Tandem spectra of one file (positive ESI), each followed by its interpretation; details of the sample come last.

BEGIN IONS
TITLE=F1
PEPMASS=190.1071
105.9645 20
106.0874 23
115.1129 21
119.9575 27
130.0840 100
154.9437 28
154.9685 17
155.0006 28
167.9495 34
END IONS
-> Fragments with one fitting formula: 115.1129 C7H15O+, 106.0874 C4H12NO2+. No confident formula. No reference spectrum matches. RT = 4.2 min

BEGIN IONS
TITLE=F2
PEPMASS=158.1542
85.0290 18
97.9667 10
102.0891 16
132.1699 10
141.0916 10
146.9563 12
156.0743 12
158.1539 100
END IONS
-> The ion is C9H20NO+. A better scan would help confirm this. RT = 4.5 min

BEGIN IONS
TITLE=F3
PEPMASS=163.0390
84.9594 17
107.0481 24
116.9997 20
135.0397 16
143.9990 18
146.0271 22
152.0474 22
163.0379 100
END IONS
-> Tentative composition C9H7O3+. RT = 4.5 min

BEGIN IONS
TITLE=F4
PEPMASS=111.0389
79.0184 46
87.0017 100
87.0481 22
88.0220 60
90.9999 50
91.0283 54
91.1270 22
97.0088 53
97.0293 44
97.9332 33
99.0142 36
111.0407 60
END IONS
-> No confident formula. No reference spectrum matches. RT = 4.2 min

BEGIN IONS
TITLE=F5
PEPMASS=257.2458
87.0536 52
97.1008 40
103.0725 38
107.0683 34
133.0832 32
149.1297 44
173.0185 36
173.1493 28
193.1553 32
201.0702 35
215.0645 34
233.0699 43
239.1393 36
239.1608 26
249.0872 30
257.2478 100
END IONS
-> Tentative composition C16H33O2+. A better scan would help confirm this. Some main peaks are unassigned, so the spectrum may be mixed. RT = 4.7 min

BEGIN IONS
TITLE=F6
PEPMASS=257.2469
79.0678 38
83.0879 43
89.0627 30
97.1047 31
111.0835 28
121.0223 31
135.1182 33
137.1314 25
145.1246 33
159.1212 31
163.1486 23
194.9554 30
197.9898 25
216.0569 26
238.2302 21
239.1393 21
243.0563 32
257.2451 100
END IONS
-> Tentative composition C16H33O2+. A better scan would help confirm this. Some main peaks are unassigned, so the spectrum may be mixed. RT = 4.7 min

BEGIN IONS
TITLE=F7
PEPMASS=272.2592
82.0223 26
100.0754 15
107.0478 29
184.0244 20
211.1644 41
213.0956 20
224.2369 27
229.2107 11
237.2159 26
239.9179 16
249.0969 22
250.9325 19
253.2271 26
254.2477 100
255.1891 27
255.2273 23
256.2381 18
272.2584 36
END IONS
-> The ion is C16H34NO2+. Some main peaks are unassigned, so the spectrum may be mixed. RT = 5.0 min

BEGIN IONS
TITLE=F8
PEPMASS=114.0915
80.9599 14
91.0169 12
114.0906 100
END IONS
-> Tentative composition C6H12NO+. A better scan would help confirm this. RT = 4.2 min

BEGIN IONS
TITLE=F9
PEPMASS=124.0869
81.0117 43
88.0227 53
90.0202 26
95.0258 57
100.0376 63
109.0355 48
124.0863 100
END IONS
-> Tentative composition C6H10N3+. Some main peaks are unassigned, so the spectrum may be mixed. RT = 4.1 min

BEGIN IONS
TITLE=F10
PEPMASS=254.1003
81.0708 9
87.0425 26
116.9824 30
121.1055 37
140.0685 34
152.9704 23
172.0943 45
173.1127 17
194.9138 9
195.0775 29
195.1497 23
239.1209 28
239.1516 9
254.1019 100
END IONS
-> Fragments with one fitting formula: 87.0425 C4H7O2+, 81.0708 C6H9+. No confident formula. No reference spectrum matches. RT = 4.3 min

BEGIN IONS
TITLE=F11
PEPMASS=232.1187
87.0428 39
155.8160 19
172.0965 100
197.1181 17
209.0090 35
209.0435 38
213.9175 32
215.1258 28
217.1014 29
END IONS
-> Tentative composition C10H18NO5+. Some main peaks are unassigned, so the spectrum may be mixed. RT = 4.2 min

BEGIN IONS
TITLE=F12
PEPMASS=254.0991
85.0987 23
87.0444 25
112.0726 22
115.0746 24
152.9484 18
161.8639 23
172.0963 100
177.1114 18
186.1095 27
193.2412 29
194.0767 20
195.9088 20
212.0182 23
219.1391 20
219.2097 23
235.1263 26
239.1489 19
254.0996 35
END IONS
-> Precursor loses C2H4O2 to 194.0767. Fragments with one fitting formula: 87.0444 C4H7O2+. No confident formula. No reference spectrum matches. RT = 5.0 min

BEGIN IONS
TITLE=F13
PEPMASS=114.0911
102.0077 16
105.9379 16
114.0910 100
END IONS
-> Tentative composition C6H12NO+. A better scan would help confirm this. RT = 4.1 min

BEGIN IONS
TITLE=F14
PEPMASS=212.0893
83.0191 28
95.0839 31
96.9187 35
111.0793 26
121.0639 40 C8H9O+ (loss of H6NNaO3)
130.0874 73 C6H12NO2+ (loss of C2H3NaO2)
166.9847 29
177.0980 27
189.9939 25
195.1188 32
210.0938 26
212.0894 100 C8H15NNaO4+ (precursor)
END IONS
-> Tentative composition C8H15NNaO4+. Another ion of the same compound would help confirm this. Estimated probability 0.63. RT = 4.5 min

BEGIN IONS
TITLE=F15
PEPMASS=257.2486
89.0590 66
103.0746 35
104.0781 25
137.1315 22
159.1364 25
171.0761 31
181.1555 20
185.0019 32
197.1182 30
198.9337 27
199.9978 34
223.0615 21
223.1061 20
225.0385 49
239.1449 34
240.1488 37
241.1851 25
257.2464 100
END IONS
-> Tentative composition C16H33O2+. A better scan would help confirm this. RT = 4.5 min

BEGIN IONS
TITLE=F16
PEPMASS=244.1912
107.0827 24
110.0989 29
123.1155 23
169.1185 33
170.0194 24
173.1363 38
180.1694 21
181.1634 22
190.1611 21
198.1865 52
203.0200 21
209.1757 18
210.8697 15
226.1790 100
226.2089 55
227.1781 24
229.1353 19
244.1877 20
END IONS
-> The ion is C13H26NO3+. Some main peaks are unassigned, so the spectrum may be mixed. RT = 4.2 min

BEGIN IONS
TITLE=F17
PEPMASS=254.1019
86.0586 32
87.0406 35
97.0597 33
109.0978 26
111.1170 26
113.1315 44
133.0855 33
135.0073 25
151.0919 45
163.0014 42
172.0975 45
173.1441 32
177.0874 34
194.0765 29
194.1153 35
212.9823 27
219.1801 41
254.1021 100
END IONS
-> Fragments with one fitting formula: 111.1170 C8H15+, 86.0586 C4H8NO+. No confident formula. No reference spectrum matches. RT = 4.2 min

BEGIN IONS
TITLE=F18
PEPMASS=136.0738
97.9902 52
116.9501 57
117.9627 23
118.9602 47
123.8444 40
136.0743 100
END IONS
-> Tentative composition C6H11NNaO+. Another ion of the same compound would help confirm this. Some main peaks are unassigned, so the spectrum may be mixed. RT = 4.9 min

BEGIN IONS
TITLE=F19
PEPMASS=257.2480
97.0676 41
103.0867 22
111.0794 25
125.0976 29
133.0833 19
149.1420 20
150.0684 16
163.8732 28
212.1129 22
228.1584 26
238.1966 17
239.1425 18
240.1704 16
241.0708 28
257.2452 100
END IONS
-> Tentative composition C16H33O2+. A better scan would help confirm this. Some main peaks are unassigned, so the spectrum may be mixed. RT = 4.5 min

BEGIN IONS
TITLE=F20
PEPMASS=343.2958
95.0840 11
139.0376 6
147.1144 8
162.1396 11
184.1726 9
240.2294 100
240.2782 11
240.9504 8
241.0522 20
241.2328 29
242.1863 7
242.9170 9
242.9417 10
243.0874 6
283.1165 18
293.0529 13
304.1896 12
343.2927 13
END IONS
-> The ion is C19H39N2O3+. Some main peaks are unassigned, so the spectrum may be mixed. RT = 4.8 min

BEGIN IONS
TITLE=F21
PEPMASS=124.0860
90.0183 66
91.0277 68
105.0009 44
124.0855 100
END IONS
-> The ion is C6H10N3+. A better scan would help confirm this. RT = 5.1 min

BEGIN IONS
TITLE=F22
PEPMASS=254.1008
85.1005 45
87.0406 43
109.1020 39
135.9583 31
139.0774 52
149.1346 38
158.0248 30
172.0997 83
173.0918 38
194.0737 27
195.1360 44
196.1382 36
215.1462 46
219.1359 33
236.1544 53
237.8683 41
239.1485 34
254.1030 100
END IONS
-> Fragments with one fitting formula: 109.1020 C8H13+, 85.1005 C6H13+. No confident formula. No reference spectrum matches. RT = 4.6 min

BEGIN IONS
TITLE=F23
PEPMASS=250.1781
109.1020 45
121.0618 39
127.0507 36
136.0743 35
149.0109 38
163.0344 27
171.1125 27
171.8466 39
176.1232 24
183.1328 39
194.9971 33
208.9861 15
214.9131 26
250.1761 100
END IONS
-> Tentative composition C13H25NNaO2+. Another ion of the same compound would help confirm this. RT = 4.5 min

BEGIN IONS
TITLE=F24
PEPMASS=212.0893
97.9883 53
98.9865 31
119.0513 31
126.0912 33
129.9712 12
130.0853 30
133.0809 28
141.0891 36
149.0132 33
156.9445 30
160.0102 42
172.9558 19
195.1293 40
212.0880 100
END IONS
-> Tentative composition C8H15NNaO4+. Another ion of the same compound would help confirm this. RT = 4.6 min

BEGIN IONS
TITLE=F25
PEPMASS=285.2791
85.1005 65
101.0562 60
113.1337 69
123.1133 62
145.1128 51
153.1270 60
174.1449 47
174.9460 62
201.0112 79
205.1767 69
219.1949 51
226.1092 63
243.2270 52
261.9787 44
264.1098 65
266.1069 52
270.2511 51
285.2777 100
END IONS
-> Tentative composition C18H37O2+. A better scan would help confirm this. Some main peaks are unassigned, so the spectrum may be mixed. RT = 4.5 min

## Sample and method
Organism or sample type: Homo sapiens
MS platform: maXis
Method: C18 positive ESI, maXis Q-TOF
Data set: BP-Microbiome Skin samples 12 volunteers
